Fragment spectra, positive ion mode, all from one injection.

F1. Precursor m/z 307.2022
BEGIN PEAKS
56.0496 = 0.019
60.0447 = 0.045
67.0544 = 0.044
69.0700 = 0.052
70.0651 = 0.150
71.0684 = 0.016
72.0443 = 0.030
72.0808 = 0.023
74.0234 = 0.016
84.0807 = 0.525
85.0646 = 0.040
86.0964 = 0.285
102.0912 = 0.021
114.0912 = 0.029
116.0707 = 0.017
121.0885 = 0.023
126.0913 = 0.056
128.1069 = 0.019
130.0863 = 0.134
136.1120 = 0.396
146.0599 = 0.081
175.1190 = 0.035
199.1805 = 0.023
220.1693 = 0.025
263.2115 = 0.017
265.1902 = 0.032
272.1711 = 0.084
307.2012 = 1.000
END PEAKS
Best ion formula, uncertain: C17H27N2O3+. This spectrum alone may not be enough to confirm it. Estimated probability 0.64. Retention 3.3 min.

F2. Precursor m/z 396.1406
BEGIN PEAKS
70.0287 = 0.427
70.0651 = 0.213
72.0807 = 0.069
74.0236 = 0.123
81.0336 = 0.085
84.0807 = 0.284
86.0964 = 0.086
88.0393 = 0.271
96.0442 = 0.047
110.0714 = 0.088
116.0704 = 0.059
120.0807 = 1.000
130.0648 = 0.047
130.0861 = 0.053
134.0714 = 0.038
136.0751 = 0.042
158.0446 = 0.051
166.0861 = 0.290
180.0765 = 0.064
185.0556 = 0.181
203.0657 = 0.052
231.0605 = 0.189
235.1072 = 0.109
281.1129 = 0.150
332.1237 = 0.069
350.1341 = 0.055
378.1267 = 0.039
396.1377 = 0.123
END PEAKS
Tentatively Asp-Asp-Phe, NC(CC(=O)O)C(=O)NC(CC(=O)O)C(=O)NC(Cc1ccccc1)C(=O)O or a related isomer (C17H21N3O8, [M+H]+). Estimated probability 0.52. Retention 3.3 min.
Structure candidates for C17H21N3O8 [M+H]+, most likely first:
- NC(CC(=O)NC(CC(=O)O)C(=O)NC(Cc1ccccc1)C(=O)O)C(=O)O (0.20)
- Asp-Asp-Phe, NC(CC(=O)O)C(=O)NC(CC(=O)O)C(=O)NC(Cc1ccccc1)C(=O)O (0.16)
- something else (0.64)

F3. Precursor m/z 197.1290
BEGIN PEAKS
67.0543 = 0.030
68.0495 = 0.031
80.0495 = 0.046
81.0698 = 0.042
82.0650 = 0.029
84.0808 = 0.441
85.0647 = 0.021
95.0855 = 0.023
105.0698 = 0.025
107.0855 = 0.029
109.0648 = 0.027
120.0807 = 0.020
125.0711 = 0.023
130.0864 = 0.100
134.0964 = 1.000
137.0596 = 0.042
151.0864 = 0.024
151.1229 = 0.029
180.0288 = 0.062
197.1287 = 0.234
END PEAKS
[M+H]+ of C10H16N2O2; best candidate, uncertain: alpha-Amino-1H-pyrrole-1-hexanoic acid, NC(CCCCn1cccc1)C(=O)O. Likely class: Carboxylic acids and derivatives. Estimated probability 0.62. Retention 3.2 min.
Structure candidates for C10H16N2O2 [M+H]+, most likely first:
- alpha-Amino-1H-pyrrole-1-hexanoic acid, NC(CCCCn1cccc1)C(=O)O (0.62)
- Amyclenomycin, NC1C=CC(CCC(N)C(=O)O)C=C1 (0.03)
- something else (0.35)

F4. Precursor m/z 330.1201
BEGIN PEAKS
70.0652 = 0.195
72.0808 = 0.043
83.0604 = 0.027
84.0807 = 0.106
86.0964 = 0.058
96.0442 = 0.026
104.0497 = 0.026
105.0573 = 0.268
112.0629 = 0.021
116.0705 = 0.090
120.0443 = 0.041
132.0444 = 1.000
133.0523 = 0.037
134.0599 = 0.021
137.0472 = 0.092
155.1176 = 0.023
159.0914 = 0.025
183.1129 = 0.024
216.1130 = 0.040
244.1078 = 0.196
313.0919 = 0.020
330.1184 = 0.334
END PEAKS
C15H16N5O4+; most likely C15H15N5O4 as [M+H]+. No structure assigned. Estimated probability 0.76. Retention 3.3 min.

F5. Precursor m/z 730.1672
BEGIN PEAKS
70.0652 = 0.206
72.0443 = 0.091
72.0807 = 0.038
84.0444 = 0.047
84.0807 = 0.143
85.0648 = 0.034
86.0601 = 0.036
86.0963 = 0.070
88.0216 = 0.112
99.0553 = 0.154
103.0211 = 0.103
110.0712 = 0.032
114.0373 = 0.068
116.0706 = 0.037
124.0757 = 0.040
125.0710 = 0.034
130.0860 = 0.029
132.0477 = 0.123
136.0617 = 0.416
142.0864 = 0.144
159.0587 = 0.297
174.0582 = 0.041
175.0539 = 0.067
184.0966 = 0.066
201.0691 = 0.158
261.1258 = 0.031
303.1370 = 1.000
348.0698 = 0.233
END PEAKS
[M+H]+ of C23H37N7O14P2S, probably 3'-dephospho-acetyl-coenzyme A, CC(=O)SCCNC(=O)CCNC(=O)C(O)C(C)(C)COP(=O)(O)OP(=O)(O)OCC1OC(n2cnc3c(N)ncnc32)C(O)C1O. Likely class: Fatty Acyls. Estimated probability 0.73. Retention 3.3 min.
Structure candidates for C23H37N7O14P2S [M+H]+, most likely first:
- 3'-dephospho-acetyl-coenzyme A, CC(=O)SCCNC(=O)CCNC(=O)C(O)C(C)(C)COP(=O)(O)OP(=O)(O)OCC1OC(n2cnc3c(N)ncnc32)C(O)C1O (0.73)
- something else (0.27)

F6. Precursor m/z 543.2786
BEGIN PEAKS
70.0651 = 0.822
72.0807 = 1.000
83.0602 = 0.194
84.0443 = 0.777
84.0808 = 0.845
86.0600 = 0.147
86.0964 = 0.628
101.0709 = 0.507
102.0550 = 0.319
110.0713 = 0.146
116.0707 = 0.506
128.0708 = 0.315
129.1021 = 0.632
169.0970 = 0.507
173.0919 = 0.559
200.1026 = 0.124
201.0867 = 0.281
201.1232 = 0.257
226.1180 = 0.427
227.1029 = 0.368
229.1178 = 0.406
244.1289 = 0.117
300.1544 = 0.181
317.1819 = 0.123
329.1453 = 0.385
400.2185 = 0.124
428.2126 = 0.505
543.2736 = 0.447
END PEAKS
C23H39N6O9+; most likely C23H38N6O9 as [M+H]+. No structure assigned. Estimated probability 0.85. Retention 3.2 min.
Structure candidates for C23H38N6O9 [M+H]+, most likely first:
- CC(NC(=O)C(CCC(=O)O)NC(=O)C(N)C(C)C)C(=O)NC(CCC(N)=O)C(=O)N1CCCC1C(=O)O (in silico) (0.19)
- something else (0.81)

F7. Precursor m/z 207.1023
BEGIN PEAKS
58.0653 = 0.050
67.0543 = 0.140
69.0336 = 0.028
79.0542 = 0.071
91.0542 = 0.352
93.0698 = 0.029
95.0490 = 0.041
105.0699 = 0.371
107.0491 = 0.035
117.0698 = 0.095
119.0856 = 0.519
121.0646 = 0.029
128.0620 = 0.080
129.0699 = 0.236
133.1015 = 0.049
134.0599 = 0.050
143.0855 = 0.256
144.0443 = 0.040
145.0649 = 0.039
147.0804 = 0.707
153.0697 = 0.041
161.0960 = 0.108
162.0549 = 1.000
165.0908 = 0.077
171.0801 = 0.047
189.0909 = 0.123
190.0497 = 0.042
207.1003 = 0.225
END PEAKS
Neutral losses: H2O to 189.0909, CH2O2 to 161.0960, C2H4O2 to 147.0804, CH2O2 + H2O to 143.0855. The ion is C12H15O3+. Estimated probability 1.00. Retention 3.2 min.

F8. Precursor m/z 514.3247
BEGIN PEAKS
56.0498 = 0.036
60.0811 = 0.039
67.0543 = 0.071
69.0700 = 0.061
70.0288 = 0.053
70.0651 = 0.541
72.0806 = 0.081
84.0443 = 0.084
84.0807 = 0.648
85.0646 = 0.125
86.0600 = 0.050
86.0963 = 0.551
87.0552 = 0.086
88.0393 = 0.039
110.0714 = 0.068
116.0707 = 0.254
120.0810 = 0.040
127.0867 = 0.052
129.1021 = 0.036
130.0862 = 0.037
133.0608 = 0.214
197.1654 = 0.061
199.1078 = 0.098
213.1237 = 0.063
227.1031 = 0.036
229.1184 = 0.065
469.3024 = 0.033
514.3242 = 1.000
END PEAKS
Small ions: 116.0707 C5H10NO2+, 87.0552 C3H7N2O+, 86.0963 C5H12N+, 84.0807 C5H10N+, 70.0651 C4H8N+. No formula scored well. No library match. Retention 3.3 min.

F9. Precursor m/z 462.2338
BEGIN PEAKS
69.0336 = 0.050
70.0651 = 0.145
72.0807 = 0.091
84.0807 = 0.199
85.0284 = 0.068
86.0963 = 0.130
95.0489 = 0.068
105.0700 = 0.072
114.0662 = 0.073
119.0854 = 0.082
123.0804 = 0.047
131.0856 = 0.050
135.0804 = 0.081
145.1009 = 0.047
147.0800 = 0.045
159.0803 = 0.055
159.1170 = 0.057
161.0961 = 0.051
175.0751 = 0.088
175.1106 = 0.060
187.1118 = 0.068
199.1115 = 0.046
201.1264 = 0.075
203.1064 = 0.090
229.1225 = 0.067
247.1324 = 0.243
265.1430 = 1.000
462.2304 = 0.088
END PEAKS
Tentatively dihydrophaseic acid 4-O-glucoside, CC(C=CC1(O)C2(C)COC1(C)CC(OC1OC(CO)C(O)C(O)C1O)C2)=CC(=O)O or a related isomer (C21H32O10, [M+NH4]+). Likely class: Prenol lipids. Estimated probability 0.60. Retention 3.3 min.
Structure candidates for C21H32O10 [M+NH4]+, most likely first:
- dihydrophaseic acid 4-O-glucoside, CC(C=CC1(O)C2(C)COC1(C)CC(OC1OC(CO)C(O)C(O)C1O)C2)=CC(=O)O (0.60)
- CC1C2(OC3OC(CO)C(O)C(O)C3O)CC34CC(=O)OC3(CC(O)C4C)C1(C)CO2 (0.07)
- CC(C=CC1(O)C2(C)COC1(C)CC(O)C2)=CC(=O)OC1OC(CO)C(O)C(O)C1O (0.06)
- something else (0.27)

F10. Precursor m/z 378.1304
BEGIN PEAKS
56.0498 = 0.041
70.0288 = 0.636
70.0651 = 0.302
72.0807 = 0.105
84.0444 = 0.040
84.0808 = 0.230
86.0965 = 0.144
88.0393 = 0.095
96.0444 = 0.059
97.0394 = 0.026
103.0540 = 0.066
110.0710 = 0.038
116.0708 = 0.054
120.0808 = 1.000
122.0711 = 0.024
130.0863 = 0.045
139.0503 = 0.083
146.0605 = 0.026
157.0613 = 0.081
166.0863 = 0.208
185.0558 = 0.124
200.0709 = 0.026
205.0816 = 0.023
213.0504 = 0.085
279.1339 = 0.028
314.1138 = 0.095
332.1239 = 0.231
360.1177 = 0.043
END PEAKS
Neutral losses: CH2O2 to 332.1239. Tentatively Asp-Asp-Phe, NC(CC(=O)O)C(=O)NC(CC(=O)O)C(=O)NC(Cc1ccccc1)C(=O)O or a related isomer (C17H21N3O8, [M+H-H2O]+). Estimated probability 0.51. Retention 3.3 min.
Structure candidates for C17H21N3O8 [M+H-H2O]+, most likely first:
- Asp-Asp-Phe, NC(CC(=O)O)C(=O)NC(CC(=O)O)C(=O)NC(Cc1ccccc1)C(=O)O (0.33)
- something else (0.67)

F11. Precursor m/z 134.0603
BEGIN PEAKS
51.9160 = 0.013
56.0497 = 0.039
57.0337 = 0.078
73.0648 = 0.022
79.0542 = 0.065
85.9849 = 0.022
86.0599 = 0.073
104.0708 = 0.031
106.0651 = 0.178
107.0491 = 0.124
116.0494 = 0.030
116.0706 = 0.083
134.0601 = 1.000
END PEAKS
Neutral losses: H2O to 116.0494, HCN to 107.0491, CO to 106.0651. C8H8NO+; most likely C8H7NO as [M+H]+. No structure assigned. Likely class: Indoles and derivatives. Estimated probability 0.87. Retention 3.3 min.
Structure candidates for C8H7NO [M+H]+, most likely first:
- 5-hydroxyindole, Oc1ccc2[nH]ccc2c1 (0.03)
- 4-Hydroxyindole, Oc1cccc2[nH]ccc12 (0.03)
- 6-Hydroxyindole, Oc1ccc2cc[nH]c2c1 (0.03)
- 2-Oxindole, O=C1Cc2ccccc2N1 (0.03)
- Mandelonitrile, N#CC(O)c1ccccc1 (0.03)
- something else (0.85)

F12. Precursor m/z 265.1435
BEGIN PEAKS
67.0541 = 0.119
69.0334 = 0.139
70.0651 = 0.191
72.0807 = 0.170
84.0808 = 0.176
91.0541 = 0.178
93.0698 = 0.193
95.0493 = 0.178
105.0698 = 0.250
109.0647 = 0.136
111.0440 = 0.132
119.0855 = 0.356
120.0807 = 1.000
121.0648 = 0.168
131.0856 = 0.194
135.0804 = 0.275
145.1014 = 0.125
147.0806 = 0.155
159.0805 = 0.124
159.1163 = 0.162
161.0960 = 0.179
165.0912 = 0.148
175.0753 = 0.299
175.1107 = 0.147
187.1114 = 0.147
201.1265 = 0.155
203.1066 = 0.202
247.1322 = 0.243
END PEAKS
Neutral losses: H2O to 247.1322, CH2O2 + H2O to 201.1265, C6H10O4 to 119.0855. Small ions: 131.0856 C10H11+, 120.0807 C8H10N+, 119.0855 C9H11+, 105.0698 C8H9+, 93.0698 C7H9+. No formula scored well. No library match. Retention 3.3 min.

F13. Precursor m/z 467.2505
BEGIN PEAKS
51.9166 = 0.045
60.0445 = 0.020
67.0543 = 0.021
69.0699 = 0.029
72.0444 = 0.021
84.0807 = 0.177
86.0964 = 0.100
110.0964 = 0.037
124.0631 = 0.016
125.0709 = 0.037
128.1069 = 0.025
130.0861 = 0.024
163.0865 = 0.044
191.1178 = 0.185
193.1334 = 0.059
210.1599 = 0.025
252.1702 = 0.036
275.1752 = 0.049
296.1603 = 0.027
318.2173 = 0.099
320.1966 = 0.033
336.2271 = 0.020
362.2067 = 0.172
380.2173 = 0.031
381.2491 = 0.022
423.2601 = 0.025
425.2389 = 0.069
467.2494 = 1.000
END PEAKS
Neutral losses: C2H2O to 425.2389, CO2 to 423.2601, C3H2O3 to 381.2491. Best ion formula, uncertain: C22H35N4O7+. Likely class: Carboxylic acids and derivatives. Estimated probability 0.66. Retention 3.3 min.
Structure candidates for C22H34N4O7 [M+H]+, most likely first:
- CC(=O)NC(CCCCN=c1ccn(CCCCC(NC(C)=O)C(=O)O)c(C)c1O)C(=O)O (0.11)
- something else (0.89)

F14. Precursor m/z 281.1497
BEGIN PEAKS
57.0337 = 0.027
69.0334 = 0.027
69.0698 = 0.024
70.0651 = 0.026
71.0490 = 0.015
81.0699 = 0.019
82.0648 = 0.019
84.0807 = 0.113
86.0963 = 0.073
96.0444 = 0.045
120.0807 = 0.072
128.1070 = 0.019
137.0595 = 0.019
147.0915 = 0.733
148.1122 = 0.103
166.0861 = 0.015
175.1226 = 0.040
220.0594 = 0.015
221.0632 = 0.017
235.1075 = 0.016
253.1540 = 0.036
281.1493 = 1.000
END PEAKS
Best ion formula, uncertain: C14H21N2O4+. Estimated probability 0.76. Retention 3.3 min.
Structure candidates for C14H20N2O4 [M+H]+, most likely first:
- Cc1cc2ncn(CC(O)C(O)C(O)CO)c2cc1C (in silico) (0.13)
- something else (0.87)

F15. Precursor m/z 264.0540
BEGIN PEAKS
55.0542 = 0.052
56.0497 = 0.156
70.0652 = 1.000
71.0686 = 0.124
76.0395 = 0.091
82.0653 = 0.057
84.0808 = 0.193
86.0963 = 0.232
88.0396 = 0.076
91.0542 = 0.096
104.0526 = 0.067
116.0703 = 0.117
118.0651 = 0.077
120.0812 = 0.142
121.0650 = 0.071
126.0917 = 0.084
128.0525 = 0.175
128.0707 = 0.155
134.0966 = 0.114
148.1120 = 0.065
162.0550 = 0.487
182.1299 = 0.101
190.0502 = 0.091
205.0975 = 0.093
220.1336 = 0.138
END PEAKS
Small ions: 120.0812 C8H10N+, 86.0963 C5H12N+, 84.0808 C5H10N+, 70.0652 C4H8N+, 56.0497 C3H6N+. Candidate ion formulas, none certain: C9H14NO6S+, score 0.68; C12H11ClN3O2+, score 0.20. The first would be C9H13NO6S as [M+H]+. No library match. Retention 3.3 min.

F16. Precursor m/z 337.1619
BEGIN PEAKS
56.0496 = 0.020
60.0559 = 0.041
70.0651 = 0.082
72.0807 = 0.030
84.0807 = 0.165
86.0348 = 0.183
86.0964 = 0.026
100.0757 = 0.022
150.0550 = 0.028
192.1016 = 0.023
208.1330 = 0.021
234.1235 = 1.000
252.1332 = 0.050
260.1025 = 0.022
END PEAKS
Small ions: 84.0807 C5H10N+, 70.0651 C4H8N+. No formula scored well. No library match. Retention 3.2 min.

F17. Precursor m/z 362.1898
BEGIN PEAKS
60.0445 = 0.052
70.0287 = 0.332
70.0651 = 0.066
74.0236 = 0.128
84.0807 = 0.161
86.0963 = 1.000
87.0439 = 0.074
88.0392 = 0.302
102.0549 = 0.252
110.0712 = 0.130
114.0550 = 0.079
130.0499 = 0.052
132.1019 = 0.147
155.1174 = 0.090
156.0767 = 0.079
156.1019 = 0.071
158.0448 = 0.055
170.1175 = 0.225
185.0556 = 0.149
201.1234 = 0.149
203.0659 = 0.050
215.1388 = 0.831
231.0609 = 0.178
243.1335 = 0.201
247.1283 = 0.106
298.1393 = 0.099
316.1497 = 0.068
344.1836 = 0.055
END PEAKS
C15H28N3O7+; most likely C15H27N3O7 as [M+H]+. No structure assigned. Estimated probability 0.81. Retention 3.3 min.

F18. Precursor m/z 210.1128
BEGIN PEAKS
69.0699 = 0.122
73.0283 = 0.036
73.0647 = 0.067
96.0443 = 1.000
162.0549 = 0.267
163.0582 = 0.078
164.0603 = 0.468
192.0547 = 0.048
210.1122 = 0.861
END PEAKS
Best ion formula, uncertain: C11H16NO3+. Estimated probability 0.76. Retention 3.3 min.
Structure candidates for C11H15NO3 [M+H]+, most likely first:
- 2-(3-hydroxypyridin-1-ium-1-yl)-4-methylpentanoate, CC(C)CC(C(=O)[O-])[n+]1cccc(O)c1 (0.14)
- something else (0.86)

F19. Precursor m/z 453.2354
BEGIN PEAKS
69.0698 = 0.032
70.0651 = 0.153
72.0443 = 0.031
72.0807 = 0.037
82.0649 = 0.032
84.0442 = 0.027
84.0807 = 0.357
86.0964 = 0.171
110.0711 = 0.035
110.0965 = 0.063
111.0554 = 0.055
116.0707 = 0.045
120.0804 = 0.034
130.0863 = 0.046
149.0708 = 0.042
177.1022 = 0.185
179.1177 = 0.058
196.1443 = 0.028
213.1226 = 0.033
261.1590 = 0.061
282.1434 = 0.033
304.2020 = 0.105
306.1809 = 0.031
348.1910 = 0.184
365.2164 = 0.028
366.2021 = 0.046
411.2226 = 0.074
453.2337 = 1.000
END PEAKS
Neutral losses: C2H2O to 411.2226. Small ions: 111.0554 C5H7N2O+, 110.0965 C7H12N+, 86.0964 C5H12N+, 84.0807 C5H10N+, 70.0651 C4H8N+. No formula scored well. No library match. Retention 3.2 min.

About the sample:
Source: Mus musculus
Mass spectrometer: Q Exactive
Sample: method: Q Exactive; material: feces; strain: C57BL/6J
Data set: Hyperglycemic Gut Antibiotic Resilience
Repository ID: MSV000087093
